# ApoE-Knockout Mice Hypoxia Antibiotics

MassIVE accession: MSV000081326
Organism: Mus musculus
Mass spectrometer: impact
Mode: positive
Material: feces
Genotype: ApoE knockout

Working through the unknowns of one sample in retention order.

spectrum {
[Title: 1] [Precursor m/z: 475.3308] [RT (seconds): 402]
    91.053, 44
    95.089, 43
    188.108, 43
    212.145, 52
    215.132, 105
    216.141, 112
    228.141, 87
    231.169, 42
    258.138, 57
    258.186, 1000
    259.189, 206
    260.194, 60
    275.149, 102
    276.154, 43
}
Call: Best ion formula, uncertain: C31H43N2O2+. This scan alone may not settle the call.

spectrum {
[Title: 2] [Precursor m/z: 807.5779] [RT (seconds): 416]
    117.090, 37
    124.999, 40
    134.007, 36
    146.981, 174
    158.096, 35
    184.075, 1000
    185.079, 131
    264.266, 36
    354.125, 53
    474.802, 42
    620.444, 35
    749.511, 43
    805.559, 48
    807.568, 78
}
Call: Best ion formula, uncertain: C46H81NO8P+. The selected precursor is its M+1 isotope peak.

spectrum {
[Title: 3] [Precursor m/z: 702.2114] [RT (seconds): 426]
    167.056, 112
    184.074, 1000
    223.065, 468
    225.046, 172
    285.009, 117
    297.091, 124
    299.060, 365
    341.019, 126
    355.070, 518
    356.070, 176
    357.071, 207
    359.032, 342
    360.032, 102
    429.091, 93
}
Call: Likely siloxane background ion.
